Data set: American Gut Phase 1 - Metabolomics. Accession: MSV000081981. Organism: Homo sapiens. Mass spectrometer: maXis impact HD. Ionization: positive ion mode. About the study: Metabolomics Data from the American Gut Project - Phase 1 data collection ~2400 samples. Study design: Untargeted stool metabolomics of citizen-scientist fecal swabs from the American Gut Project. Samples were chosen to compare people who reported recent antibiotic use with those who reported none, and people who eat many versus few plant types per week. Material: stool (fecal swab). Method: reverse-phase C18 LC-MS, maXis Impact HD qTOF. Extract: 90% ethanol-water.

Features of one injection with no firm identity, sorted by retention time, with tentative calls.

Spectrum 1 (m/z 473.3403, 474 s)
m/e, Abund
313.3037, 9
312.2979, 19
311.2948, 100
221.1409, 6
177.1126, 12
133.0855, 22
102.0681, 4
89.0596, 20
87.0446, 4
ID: [M+Na]+ of C31H46O2; a weak lead is Phylloquinone, CC(=CCC1=C(C)C(=O)c2ccccc2C1=O)CCCC(C)CCCC(C)CCCC(C)C or something close to it. A better scan would help confirm this.
Peaks:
- 87.0446 C4H7O2+
- 311.2948 C20H39O2+
Chance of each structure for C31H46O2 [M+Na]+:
- 53% Phylloquinone, CC(=CCC1=C(C)C(=O)c2ccccc2C1=O)CCCC(C)CCCC(C)CCCC(C)C
- 47% something else

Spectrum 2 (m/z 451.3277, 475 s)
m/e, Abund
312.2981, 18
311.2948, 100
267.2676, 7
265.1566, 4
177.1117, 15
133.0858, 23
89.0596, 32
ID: Fragments with one fitting formula: 89.0596 C4H9O2+. Possible markers: 89.0596 (polyethylene glycol unit). Formula candidates: C23H47O8+ (59% of fragment height). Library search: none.

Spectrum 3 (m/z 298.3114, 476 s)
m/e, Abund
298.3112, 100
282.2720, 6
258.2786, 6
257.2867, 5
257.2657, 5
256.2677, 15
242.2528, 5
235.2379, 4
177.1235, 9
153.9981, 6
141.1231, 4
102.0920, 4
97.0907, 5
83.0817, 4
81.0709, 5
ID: Composition C19H40NO+; not identified further. A better scan would help confirm this.

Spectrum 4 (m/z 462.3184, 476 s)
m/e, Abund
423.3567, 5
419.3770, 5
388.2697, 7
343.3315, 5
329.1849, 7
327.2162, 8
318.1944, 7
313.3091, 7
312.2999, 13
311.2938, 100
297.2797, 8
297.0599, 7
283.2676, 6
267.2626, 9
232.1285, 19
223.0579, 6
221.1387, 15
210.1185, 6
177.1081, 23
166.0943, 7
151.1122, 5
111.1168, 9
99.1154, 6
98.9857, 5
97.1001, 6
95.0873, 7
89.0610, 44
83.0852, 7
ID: Best ion formula, uncertain: C27H44NO5+. A better scan would help confirm this.
Peaks:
- 83.0852 C6H11+
- 97.1001 C7H13+
- 111.1168 C8H15+
- 151.1122 C10H15O+
- 297.2797 C19H37O2+
- 311.2938 C20H39O2+
- 327.2162 C18H31O5+
Chance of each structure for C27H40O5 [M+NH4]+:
- 7% Nummularogenin, CC1CCC2(OC1)OC1CC3C4CCC5CC(O)C(=O)CC5(C)C4CC(=O)C3(C)C1C2C
- 6% CC1CCC2(OC1)OC1CC3C4CCC5CC(O)CCC5(C)C4C(=O)C(=O)C3(C)C1C2C
- 5% Kammogenin, CC1CCC2(OC1)OC1CC3C4CC=C5CC(O)C(O)CC5(C)C4CC(=O)C3(C)C1C2C
- 3% CC1COC2(OC3CC4C5CCC6CC(O)CCC6(C)C5CC(=O)C4(C)C3C2C)C(=O)C1
- 79% something else

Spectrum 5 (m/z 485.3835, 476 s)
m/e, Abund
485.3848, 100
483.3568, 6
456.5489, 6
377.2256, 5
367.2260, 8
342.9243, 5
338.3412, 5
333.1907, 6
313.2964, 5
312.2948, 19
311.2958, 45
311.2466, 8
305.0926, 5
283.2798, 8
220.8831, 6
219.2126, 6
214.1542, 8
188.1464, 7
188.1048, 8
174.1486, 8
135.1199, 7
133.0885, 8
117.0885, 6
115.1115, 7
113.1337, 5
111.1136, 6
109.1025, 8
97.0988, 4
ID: Best ion formula, uncertain: C28H53O6+.

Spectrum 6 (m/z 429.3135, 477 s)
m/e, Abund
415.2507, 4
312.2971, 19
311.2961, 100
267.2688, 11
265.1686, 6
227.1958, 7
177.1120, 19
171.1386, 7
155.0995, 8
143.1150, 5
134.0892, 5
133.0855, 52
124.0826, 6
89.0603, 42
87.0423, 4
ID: Best ion formula, uncertain: C26H41N2O3+. A better scan would help confirm this.

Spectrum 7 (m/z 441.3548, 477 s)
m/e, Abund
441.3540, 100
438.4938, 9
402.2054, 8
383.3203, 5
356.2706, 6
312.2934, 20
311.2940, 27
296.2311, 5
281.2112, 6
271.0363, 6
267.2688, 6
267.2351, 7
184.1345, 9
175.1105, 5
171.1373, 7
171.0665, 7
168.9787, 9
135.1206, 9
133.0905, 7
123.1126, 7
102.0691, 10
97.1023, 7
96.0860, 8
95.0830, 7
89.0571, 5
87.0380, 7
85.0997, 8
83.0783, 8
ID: Best ion formula, uncertain: C26H49O5+. A better scan would help confirm this.

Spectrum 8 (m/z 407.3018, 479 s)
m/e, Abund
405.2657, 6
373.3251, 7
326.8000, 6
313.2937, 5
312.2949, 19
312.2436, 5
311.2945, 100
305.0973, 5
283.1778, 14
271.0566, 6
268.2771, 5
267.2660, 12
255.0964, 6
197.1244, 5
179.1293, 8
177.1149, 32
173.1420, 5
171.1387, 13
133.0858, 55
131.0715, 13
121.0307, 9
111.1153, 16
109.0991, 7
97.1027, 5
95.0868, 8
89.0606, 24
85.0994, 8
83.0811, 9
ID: Best ion formula, uncertain: C21H43O7+. A better scan would help confirm this.
Peaks:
- 171.1387 C10H19O2+
- 311.2945 C20H39O2+ (loss of CH4O5)

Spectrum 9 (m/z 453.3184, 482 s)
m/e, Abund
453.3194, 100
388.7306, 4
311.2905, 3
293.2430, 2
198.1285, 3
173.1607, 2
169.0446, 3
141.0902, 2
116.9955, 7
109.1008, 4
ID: [M+Na]+ of C24H46O6; a weak lead is Sorbitan stearate, CCCCCCCCCCCCCCCCCC(=O)OCC(O)C1OCC(O)C1O or something close to it.
Peaks:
- 109.1008 C8H13+
- 141.0902 C8H13O2+
- 293.2430 C17H34NaO2+
- 453.3194 C24H46NaO6+ (precursor)
Chance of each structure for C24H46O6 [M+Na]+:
- 61% Sorbitan stearate, CCCCCCCCCCCCCCCCCC(=O)OCC(O)C1OCC(O)C1O
- 39% something else

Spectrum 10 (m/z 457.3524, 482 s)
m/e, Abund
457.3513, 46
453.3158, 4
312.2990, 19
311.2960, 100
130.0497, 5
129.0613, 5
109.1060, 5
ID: Best ion formula, uncertain: C26H49O6+. A better scan would help confirm this.

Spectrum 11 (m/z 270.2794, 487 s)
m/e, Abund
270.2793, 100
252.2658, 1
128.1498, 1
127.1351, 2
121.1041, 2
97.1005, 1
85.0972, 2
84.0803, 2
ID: C17H36NO+; most likely C17H35NO as [M+H]+. No structure assigned.

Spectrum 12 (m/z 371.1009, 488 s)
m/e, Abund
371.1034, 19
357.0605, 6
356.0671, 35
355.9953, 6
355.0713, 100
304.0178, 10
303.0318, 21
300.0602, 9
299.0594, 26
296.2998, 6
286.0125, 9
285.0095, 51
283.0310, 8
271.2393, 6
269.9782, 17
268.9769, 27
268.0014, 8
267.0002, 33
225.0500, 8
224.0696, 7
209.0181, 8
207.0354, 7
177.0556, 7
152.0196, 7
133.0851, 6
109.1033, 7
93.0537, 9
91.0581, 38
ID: Reads as siloxane background ion.

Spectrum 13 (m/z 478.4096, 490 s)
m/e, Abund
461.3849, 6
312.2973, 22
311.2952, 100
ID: Composition C26H56NO6+; not identified further. Much of the strong signal is not assigned to this ion.

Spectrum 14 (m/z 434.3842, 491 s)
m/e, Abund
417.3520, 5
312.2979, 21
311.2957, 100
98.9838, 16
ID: Composition C24H52NO5+; not identified further. Much of the strong signal is not assigned to this ion.

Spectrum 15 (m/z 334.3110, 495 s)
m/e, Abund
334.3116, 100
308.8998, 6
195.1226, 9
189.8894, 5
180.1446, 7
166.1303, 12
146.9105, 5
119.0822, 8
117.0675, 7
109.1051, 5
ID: Best ion formula, uncertain: C22H40NO+. A better scan would help confirm this.

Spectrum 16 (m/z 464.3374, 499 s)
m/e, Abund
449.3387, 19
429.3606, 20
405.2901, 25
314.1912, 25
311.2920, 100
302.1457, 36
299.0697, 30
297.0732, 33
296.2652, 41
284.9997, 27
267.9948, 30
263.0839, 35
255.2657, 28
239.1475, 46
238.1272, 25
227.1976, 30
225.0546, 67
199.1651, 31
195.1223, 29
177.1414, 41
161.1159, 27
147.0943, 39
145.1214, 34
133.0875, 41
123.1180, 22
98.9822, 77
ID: Best ion formula, uncertain: C27H46NO5+. Much of the strong signal is not assigned to this ion.

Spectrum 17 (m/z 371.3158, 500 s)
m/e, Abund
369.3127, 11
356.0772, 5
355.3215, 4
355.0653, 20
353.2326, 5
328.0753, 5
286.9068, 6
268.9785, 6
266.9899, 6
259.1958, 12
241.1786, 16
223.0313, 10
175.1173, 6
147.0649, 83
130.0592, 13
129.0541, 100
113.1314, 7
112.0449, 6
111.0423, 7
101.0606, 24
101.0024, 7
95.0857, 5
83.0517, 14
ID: Composition C22H43O4+; not identified further. A better scan would help confirm this.
Peaks:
- 95.0857 C7H11+
- 113.1314 C8H17+
- 129.0541 C6H9O3+
- 147.0649 C6H11O4+
- 241.1786 C14H25O3+

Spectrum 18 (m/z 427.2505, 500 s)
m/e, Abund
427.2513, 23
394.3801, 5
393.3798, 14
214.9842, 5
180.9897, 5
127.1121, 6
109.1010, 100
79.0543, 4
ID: Fragments with one fitting formula: 127.1121 C8H15O+, 109.1010 C8H13+. No confident formula. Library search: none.

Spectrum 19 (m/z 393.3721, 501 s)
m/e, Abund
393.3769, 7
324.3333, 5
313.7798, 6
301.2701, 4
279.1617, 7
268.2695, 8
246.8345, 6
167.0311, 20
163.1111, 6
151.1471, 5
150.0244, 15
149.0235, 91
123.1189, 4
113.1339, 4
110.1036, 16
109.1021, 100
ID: Best ion formula, uncertain: C26H49O2+. A better scan would help confirm this. Much of the strong signal is not assigned to this ion.
